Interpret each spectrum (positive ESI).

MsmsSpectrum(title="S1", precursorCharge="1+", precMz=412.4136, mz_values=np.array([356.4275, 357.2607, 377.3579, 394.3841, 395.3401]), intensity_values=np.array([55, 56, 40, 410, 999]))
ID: Tentative composition C26H54NO2+. A better scan would help confirm this. Much of the strong signal is not assigned to this ion. Retention time: 29.6 min.

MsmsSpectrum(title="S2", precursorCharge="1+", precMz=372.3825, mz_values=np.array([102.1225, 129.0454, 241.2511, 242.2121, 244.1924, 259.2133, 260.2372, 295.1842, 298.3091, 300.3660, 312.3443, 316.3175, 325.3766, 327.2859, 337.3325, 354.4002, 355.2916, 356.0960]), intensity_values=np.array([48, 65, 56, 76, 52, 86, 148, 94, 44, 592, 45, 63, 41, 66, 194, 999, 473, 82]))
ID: Tentative composition C23H50NO2+. Retention time: 29.7 min.

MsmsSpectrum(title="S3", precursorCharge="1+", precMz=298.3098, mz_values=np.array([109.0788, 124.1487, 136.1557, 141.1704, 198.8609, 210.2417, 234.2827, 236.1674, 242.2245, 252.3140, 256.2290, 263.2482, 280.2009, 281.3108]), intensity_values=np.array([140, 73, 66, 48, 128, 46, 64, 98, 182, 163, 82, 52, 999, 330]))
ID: Tentative composition C19H40NO+. Retention time: 29.7 min.

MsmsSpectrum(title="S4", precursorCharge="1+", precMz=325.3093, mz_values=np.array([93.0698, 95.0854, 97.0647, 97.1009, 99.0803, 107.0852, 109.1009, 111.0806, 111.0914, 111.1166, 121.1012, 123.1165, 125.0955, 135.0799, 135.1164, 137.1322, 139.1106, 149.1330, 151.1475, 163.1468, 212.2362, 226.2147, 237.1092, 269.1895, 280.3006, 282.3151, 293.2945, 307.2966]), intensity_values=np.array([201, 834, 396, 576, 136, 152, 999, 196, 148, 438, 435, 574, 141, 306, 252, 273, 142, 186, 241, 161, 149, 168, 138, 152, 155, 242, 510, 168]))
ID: Likely formula C21H40O2 ([M+H]+, ion C21H41O2+). Confidence 0.83. Retention time: 29.8 min.
Peak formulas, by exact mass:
  93.0698 C7H9+
  95.0854 C7H11+
  97.0647 C6H9O+
  97.1009 C7H13+
  99.0803 C6H11O+
  107.0852 C8H11+
  109.1009 C8H13+
  111.0806 C7H11O+
  111.1166 C8H15+
  121.1012 C9H13+
  123.1165 C9H15+
  125.0955 C8H13O+
  135.1164 C10H15+ (C11H26O2 lost)
  137.1322 C10H17+ (C11H24O2 lost)
  139.1106 C9H15O+ (C12H26O lost)
  149.1330 C11H17+ (C10H24O2 lost)
  151.1475 C11H19+ (C10H22O2 lost)
  163.1468 C12H19+ (C9H22O2 lost)

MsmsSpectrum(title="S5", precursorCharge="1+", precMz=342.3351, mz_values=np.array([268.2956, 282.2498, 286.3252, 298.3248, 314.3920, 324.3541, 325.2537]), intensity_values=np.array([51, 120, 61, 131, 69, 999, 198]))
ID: Tentative composition C21H44NO2+. Much of the strong signal is not assigned to this ion. Retention time: 29.9 min.

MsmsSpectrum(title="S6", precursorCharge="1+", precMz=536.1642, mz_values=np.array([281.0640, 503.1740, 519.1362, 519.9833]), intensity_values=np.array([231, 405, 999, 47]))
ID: Reads as siloxane background ion. A better scan would help confirm this. Confidence 0.93. Retention time: 29.9 min.

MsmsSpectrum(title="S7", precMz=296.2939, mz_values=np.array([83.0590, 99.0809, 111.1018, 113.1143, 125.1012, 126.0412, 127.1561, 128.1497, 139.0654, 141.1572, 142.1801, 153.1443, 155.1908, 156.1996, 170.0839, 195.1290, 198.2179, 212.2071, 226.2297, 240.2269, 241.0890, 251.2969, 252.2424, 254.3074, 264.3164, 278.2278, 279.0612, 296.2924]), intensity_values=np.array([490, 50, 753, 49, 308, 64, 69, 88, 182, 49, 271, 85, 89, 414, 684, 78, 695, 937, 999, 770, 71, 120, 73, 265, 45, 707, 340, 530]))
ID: Tentative composition C19H38NO+. Much of the strong signal is not assigned to this ion. Retention time: 29.9 min.

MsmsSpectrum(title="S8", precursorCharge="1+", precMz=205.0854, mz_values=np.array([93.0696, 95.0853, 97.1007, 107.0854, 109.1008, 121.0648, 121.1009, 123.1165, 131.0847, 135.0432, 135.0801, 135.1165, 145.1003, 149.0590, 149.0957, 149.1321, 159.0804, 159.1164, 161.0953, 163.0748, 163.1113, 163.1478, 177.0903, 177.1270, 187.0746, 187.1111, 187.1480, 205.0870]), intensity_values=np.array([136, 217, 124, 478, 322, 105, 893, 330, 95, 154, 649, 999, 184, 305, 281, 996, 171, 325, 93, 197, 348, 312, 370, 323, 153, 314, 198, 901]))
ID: Ion formula C12H13O3+; adduct and structure open. Retention time: 30.0 min.

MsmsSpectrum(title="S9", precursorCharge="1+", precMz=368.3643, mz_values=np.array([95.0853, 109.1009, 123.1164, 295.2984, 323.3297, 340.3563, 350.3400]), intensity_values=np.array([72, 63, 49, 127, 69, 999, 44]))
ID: By mass alone: 109.1009 C8H13+, 95.0853 C7H11+. Formula: undetermined. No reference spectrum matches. Retention time: 30.2 min.

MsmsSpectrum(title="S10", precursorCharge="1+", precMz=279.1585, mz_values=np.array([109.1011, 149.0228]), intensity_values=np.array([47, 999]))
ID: Likely formula C16H22O4 ([M+H]+, ion C16H23O4+). Class: Benzene and substituted derivatives. Confidence 0.96. Retention time: 30.3 min.
Peak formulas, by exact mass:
  109.1011 C8H13+ (C8H10O4 lost)
  149.0228 C8H5O3+ (C8H18O lost)
Ranked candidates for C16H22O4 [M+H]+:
  Dibutyl phthalate, CCCCOC(=O)c1ccccc1C(=O)OCCCC: 0.30
  Diisobutyl phthalate, CC(C)COC(=O)c1ccccc1C(=O)OCC(C)C: 0.07
  MEHP, CCCCC(CC)COC(=O)c1ccccc1C(=O)O: 0.05
  other: 0.58

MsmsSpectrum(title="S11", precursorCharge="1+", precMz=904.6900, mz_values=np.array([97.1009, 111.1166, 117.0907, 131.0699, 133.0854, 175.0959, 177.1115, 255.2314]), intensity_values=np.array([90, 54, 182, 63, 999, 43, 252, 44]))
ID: [M+NH4]+ of C46H94O15; a weak lead is CCCCCCCCCCCCCCCCCCOCCOCCOCCOCCOCCOCCOCCOCCOCCOCCOCCOCCOCCOCCO or something close to it. Confidence 0.52. Retention time: 30.4 min.
Peak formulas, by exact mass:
  97.1009 C7H13+
  111.1166 C8H15+
  117.0907 C6H13O2+
  131.0699 C6H11O3+
  133.0854 C6H13O3+
  175.0959 C8H15O4+
  177.1115 C8H17O4+
  255.2314 C16H31O2+
Ranked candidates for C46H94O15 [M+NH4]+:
  CCCCCCCCCCCCCCCCCCOCCOCCOCCOCCOCCOCCOCCOCCOCCOCCOCCOCCOCCOCCO: 0.46
  other: 0.54

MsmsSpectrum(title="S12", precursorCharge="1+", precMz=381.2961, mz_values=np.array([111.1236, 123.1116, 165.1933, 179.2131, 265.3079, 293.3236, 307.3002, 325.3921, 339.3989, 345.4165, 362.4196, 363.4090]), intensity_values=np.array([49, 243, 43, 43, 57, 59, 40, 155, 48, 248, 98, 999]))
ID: Tentative composition C21H42NaO4+. A better scan would help confirm this. Retention time: 30.5 min.

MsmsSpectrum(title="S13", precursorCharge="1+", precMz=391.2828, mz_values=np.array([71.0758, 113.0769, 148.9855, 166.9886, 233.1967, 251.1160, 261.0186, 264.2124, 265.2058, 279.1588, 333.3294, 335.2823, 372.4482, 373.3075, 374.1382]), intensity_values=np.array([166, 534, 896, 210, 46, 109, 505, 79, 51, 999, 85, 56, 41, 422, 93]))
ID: Tentative composition C24H39O4+. Much of the strong signal is not assigned to this ion. Retention time: 30.7 min.

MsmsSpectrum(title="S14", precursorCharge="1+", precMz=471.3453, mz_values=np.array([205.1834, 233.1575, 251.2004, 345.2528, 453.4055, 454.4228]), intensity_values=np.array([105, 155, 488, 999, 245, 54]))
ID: Ion formula C30H47O4+; adduct and structure open. A better scan would help confirm this. Much of the strong signal is not assigned to this ion. Retention time: 30.8 min.

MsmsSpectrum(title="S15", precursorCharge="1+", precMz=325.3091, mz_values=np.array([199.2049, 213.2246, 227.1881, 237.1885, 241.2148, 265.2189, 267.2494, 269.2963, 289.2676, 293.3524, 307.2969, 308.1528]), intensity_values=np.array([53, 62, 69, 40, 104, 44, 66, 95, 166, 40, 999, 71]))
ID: Tentative composition C21H41O2+. Retention time: 30.8 min.

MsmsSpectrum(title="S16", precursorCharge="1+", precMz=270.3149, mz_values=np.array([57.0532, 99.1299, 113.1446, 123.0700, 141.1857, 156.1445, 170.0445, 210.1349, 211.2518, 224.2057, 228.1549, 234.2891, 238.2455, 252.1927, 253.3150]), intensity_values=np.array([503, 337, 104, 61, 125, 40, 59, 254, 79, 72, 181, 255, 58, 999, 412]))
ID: Tentative composition C18H40N+. Much of the strong signal is not assigned to this ion. Retention time: 31.0 min.

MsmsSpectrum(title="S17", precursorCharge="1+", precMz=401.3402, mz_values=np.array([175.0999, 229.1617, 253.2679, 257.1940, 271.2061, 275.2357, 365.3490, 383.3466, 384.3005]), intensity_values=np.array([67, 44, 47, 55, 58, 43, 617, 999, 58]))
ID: Ion formula C27H45O2+; adduct and structure open. A better scan would help confirm this. Much of the strong signal is not assigned to this ion. Retention time: 31.0 min.

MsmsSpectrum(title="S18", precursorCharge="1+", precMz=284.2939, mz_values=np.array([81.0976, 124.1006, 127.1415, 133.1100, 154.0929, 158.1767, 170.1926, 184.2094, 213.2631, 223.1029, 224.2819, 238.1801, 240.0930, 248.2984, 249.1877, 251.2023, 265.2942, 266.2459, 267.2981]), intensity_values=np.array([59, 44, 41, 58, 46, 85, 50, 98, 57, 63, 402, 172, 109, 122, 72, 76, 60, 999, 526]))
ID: Tentative composition C18H38NO+. Retention time: 31.1 min.

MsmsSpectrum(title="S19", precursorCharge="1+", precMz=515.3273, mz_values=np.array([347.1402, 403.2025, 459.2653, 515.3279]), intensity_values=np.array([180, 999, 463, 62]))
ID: Likely formula C31H47O4P ([M+H]+, ion C31H48O4P+). Confidence 0.85. Retention time: 31.2 min.
Peak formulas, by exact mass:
  347.1402 C19H24O4P+ (C12H24 lost)
  403.2025 C23H32O4P+ (C8H16 lost)
  459.2653 C27H40O4P+ (C4H8 lost)
  515.3279 C31H48O4P+ precursor

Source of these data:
Species: Homo sapiens
Mass spectrometer: LTQ Orbitrap Velos
This injection: treatment: mock infection (control); material: primary lung fibroblasts; method: lipidomics LC-MS/MS, HSST3 column, positive mode; time: 24 h
Project: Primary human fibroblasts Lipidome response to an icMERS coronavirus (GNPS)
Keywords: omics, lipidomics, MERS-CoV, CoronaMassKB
